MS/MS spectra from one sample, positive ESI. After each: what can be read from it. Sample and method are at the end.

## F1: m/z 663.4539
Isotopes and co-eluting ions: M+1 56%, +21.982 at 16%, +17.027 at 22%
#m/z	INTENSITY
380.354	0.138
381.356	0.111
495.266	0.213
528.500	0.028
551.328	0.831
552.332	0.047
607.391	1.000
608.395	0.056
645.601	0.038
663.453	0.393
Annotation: Likely Tris(2,4-di-tert-butylphenyl)phosphate, CC(C)(C)c1ccc(OP(=O)(Oc2ccc(C(C)(C)C)cc2C(C)(C)C)Oc2ccc(C(C)(C)C)cc2C(C)(C)C)c(C(C)(C)C)c1 (C42H63O4P, [M+H]+). Likely class: Organic phosphoric acids and derivatives. It comes off at 17.6 min. Energy setting: 23.
Peak assignments: m/z 495.266 C30H40O4P+ (loss of C12H24) | m/z 551.328 C34H48O4P+ (loss of C8H16) | m/z 607.391 C38H56O4P+ (loss of C4H8) | m/z 663.453 C42H64O4P+ (precursor)
Ranked candidates for C42H63O4P [M+H]+: 0.78 Tris(2,4-di-tert-butylphenyl)phosphate, CC(C)(C)c1ccc(OP(=O)(Oc2ccc(C(C)(C)C)cc2C(C)(C)C)Oc2ccc(C(C)(C)C)cc2C(C)(C)C)c(C(C)(C)C)c1 | 0.22 none of these

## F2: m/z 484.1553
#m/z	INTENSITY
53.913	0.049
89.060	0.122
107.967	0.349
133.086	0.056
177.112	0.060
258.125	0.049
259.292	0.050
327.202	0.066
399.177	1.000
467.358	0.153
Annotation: No confident formula. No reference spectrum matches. The spectrum may be mixed. It comes off at 17.6 min. Energy setting: 23.

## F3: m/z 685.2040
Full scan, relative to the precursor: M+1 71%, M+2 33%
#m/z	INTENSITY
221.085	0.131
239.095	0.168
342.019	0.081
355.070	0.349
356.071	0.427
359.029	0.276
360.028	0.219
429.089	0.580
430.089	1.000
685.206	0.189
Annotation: Likely siloxane background ion. It comes off at 17.5 min. Energy setting: 23.

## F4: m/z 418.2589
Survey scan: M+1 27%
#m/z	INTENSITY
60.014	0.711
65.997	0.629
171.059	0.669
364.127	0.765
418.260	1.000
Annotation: Best ion formula, uncertain: C24H36NO5+. This ion alone may not settle the call. It comes off at 17.5 min. Energy setting: 23.

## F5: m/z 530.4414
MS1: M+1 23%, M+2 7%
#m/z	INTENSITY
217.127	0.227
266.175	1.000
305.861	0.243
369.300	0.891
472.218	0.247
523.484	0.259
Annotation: Best ion formula, uncertain: C30H60NO6+. It comes off at 17.6 min. Energy setting: 23.
Peak assignments: m/z 266.175 C15H24NO3+ | m/z 369.300 C22H41O4+ (loss of C8H19NO2)

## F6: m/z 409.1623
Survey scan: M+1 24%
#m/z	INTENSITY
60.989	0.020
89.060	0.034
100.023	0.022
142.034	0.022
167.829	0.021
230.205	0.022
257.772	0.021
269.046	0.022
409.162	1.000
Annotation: Best ion formula, uncertain: C22H26NaO6+. This ion alone may not settle the call. It comes off at 17.5 min. Energy setting: 23.

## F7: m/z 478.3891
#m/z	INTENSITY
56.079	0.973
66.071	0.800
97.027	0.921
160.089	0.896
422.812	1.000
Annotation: Composition C29H52NO4+; not identified further. A better scan would help confirm this. Much of the strong signal is not assigned to this ion. The spectrum may be mixed. It comes off at 17.7 min. Energy setting: 23.

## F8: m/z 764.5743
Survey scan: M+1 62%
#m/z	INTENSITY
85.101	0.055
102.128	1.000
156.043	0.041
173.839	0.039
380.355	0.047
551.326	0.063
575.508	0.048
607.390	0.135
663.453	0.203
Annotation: No confident formula. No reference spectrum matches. It comes off at 17.7 min. Energy setting: 23.

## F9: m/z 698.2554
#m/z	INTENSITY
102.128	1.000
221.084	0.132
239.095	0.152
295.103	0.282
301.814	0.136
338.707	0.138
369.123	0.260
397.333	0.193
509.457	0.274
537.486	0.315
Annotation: No confident formula. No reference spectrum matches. The spectrum may be mixed. It comes off at 17.5 min. Energy setting: 23.

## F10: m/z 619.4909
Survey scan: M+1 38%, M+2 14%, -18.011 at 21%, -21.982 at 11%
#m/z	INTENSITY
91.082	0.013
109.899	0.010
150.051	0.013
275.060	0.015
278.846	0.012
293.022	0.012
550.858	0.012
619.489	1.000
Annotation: Composition C36H68NaO6+; not identified further. This ion alone may not settle the call. It comes off at 17.7 min. Energy setting: 23.

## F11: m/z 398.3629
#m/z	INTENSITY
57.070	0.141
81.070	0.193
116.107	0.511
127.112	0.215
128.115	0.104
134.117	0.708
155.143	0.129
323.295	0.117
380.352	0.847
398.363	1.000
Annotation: A weak lead: FA 18:1 amide of diisopropanolamine, C24H47NO3, [M+H]+. The spectrum may be mixed. It comes off at 17.6 min. Energy setting: 23.
Peak assignments: m/z 57.070 C4H9+ | m/z 81.070 C6H9+ | m/z 116.107 C6H14NO+ | m/z 127.112 C8H15O+ | m/z 134.117 C6H16NO2+ | m/z 155.143 C10H19O+ | m/z 323.295 C21H39O2+ (loss of C3H9NO) | m/z 380.352 C24H46NO2+ (loss of H2O) | m/z 398.363 C24H48NO3+ (precursor)

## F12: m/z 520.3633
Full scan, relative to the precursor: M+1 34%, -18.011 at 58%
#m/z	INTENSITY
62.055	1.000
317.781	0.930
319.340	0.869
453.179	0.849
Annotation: Best ion formula, uncertain: C30H50NO6+. This ion alone may not settle the call. Much of the strong signal is not assigned to this ion. It comes off at 17.6 min. Energy setting: 23.

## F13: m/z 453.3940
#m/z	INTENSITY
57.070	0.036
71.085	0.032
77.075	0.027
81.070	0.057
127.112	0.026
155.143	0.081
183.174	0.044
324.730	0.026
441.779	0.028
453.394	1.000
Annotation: Best ion formula, uncertain: C28H53O4+. The spectrum may be mixed. It comes off at 17.6 min. Energy setting: 23.
Peak assignments: m/z 57.070 C4H9+ | m/z 71.085 C5H11+ | m/z 81.070 C6H9+ | m/z 127.112 C8H15O+ | m/z 155.143 C10H19O+ | m/z 183.174 C12H23O+ | m/z 453.394 C28H53O4+ (precursor)
Ranked candidates for C28H52O4 [M+H]+: 0.19 bis(8-methylnonyl) cyclohexane-1,2-dicarboxylate, CC(C)CCCCCCCOC(=O)C1CCCCC1C(=O)OCCCCCCCC(C)C | 0.05 bis(3,7-dimethyloctyl) cyclohexane-1,4-dicarboxylate, CC(C)CCCC(C)CCOC(=O)C1CCC(C(=O)OCCC(C)CCCC(C)C)CC1 | 0.04 CC(C)CCCCCCCCCOC(=O)C1CCCCC1C(=O)OCCCCCC(C)C | 0.03 bis(2-propylheptyl) cyclohexane-1,2-dicarboxylate, CCCCCC(CCC)COC(=O)C1CCCCC1C(=O)OCC(CCC)CCCCC | 0.69 none of these

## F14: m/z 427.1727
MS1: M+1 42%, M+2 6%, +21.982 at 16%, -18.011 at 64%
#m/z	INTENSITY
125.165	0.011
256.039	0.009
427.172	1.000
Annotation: Best ion formula, uncertain: C22H28NaO7+. This ion alone may not settle the call. It comes off at 17.5 min. Energy setting: 23.

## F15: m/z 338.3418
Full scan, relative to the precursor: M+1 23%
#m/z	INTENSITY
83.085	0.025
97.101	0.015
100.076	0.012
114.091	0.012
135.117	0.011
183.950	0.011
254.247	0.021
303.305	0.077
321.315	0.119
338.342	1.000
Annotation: A weak lead: FA 22:1 amide, C22H43NO, [M+H]+. It comes off at 17.6 min. Energy setting: 23.
Peak assignments: m/z 83.085 C6H11+ | m/z 97.101 C7H13+ | m/z 100.076 C5H10NO+ | m/z 114.091 C6H12NO+ | m/z 135.117 C10H15+ | m/z 254.247 C16H32NO+ (loss of C6H12) | m/z 303.305 C22H39+ (loss of H2O + NH3) | m/z 321.315 C22H41O+ (loss of NH3) | m/z 338.342 C22H44NO+ (precursor)

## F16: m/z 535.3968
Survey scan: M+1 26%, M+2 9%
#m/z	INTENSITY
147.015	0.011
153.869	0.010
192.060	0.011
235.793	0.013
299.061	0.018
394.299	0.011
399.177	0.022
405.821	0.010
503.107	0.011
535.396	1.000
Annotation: Best ion formula, uncertain: C30H56NaO6+. This ion alone may not settle the call. It comes off at 17.6 min. Energy setting: 23.

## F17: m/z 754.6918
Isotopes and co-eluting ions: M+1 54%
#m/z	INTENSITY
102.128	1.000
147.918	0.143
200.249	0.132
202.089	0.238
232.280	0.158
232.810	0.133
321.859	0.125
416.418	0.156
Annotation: Best ion formula, uncertain: C46H92NO6+. It comes off at 17.6 min. Energy setting: 23.

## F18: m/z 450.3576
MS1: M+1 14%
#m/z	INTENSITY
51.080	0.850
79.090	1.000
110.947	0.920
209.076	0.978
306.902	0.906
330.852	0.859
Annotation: Best ion formula, uncertain: C27H48NO4+. A better scan would help confirm this. Much of the strong signal is not assigned to this ion. It comes off at 17.6 min. Energy setting: 23.

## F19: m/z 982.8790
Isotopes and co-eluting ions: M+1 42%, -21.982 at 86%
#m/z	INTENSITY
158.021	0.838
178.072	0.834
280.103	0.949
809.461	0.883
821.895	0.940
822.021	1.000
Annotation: Best ion formula, uncertain: C63H116NO6+. A better scan would help confirm this. Much of the strong signal is not assigned to this ion. It comes off at 17.6 min. Energy setting: 23.

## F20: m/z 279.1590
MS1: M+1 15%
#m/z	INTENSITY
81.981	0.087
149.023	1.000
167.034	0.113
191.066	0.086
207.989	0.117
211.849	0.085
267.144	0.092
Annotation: Composition C16H23O4+; not identified further. Likely class: Benzene and substituted derivatives. A better scan would help confirm this. It comes off at 17.6 min. Energy setting: 23.
Peak assignments: m/z 149.023 C8H5O3+ (loss of C8H18O) | m/z 167.034 C8H7O4+ (loss of C8H16)
Ranked candidates for C16H22O4 [M+H]+: 0.27 Diisobutyl phthalate, CC(C)COC(=O)c1ccccc1C(=O)OCC(C)C | 0.05 Octyl hydrogen phthalate, CCCCCCCCOC(=O)c1ccccc1C(=O)O | 0.05 MEHP, CCCCC(CC)COC(=O)c1ccccc1C(=O)O | 0.03 Dibutyl phthalate, CCCCOC(=O)c1ccccc1C(=O)OCCCC | 0.60 none of these

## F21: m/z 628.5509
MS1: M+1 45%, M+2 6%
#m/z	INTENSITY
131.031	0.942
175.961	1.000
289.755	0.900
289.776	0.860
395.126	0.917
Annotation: Best ion formula, uncertain: C37H74NO6+. A better scan would help confirm this. Much of the strong signal is not assigned to this ion. It comes off at 17.7 min. Energy setting: 23.

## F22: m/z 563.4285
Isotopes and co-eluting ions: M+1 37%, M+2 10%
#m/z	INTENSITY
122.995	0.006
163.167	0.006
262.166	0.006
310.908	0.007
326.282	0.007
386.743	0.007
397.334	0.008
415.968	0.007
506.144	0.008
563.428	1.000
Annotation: Best ion formula, uncertain: C32H60NaO6+. A better scan would help confirm this. It comes off at 17.5 min. Energy setting: 23.

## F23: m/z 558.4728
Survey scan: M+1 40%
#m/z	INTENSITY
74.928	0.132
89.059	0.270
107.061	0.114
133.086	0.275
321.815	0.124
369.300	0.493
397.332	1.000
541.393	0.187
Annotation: Best ion formula, uncertain: C32H64NO6+. It comes off at 17.6 min. Energy setting: 23.
Peak assignments: m/z 369.300 C22H41O4+ (loss of C10H23NO2) | m/z 397.332 C24H45O4+ (loss of C8H19NO2)

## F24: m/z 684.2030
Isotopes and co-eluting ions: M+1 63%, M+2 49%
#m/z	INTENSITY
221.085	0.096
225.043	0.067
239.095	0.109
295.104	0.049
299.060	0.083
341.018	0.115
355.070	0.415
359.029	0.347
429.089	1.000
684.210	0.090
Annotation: Likely siloxane background ion. It comes off at 17.7 min. Energy setting: 23.

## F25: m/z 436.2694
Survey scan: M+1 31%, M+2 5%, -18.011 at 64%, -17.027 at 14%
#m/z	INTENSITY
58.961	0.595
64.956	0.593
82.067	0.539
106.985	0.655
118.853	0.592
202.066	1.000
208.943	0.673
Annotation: Best ion formula, uncertain: C24H38NO6+. A better scan would help confirm this. Much of the strong signal is not assigned to this ion. It comes off at 17.6 min. Energy setting: 23.

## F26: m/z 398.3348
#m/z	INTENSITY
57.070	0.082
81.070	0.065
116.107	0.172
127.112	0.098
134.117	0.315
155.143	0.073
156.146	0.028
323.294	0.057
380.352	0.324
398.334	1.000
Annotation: Composition C24H45O4+; not identified further. What was isolated is the M+1 isotope of that ion. The spectrum may be mixed. It comes off at 17.5 min. Energy setting: 23.

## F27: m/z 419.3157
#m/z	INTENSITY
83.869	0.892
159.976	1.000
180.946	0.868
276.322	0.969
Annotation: Best ion formula, uncertain: C26H43O4+. Much of the strong signal is not assigned to this ion. The spectrum may be mixed. It comes off at 17.6 min. Energy setting: 23.

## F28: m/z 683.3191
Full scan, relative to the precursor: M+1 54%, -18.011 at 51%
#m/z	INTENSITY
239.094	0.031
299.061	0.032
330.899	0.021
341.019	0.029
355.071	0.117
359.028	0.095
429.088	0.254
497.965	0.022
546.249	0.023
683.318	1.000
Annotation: Likely siloxane background ion. It comes off at 17.7 min. Energy setting: 23.

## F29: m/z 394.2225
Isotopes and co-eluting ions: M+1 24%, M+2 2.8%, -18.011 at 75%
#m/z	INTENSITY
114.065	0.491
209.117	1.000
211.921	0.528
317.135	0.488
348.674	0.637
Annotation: Tentatively Bisphenol A bis(2,3-dihydroxypropyl) ether, CC(C)(c1ccc(OCC(O)CO)cc1)c1ccc(OCC(O)CO)cc1 or a related isomer (C21H28O6, [M+NH4]+). It comes off at 17.7 min. Energy setting: 23.

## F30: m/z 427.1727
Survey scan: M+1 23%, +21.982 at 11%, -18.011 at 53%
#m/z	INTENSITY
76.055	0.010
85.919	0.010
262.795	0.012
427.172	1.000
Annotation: Best ion formula, uncertain: C22H28NaO7+. This ion alone may not settle the call. It comes off at 17.7 min. Energy setting: 23.

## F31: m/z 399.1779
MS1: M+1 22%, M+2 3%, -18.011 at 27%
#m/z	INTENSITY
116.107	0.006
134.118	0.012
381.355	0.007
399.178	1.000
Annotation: Best ion formula, uncertain: C21H28NaO6+. This ion alone may not settle the call. It comes off at 17.6 min. Energy setting: 23.

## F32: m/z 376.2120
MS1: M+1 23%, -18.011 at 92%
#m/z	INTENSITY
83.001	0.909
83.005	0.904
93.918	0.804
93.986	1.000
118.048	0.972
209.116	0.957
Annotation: Best ion formula, uncertain: C21H30NO5+. A better scan would help confirm this. Much of the strong signal is not assigned to this ion. It comes off at 17.7 min. Energy setting: 23.

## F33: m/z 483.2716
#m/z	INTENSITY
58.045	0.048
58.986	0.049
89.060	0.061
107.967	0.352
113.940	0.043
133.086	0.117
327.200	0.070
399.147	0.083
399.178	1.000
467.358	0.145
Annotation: No confident formula. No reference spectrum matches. It comes off at 17.6 min. Energy setting: 23.

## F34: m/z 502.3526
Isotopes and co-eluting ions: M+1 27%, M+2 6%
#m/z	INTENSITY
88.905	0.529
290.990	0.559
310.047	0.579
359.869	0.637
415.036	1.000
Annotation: Best ion formula, uncertain: C30H48NO5+. A better scan would help confirm this. Much of the strong signal is not assigned to this ion. It comes off at 17.6 min. Energy setting: 23.

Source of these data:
Source: Homo sapiens
Acquired on: Thermo Orbitrap Exploris 240
Material: cultured fibroblast cells
Time: 24 hours post infection
Treatment: mock infection
Strain: HFF-hTERT fibroblasts
Sample metadata: chromatography: Reversed phase; Phenomenex Kinetex C18 (100 x 2.1mm,2.6um); infection status: Uninfected
Project: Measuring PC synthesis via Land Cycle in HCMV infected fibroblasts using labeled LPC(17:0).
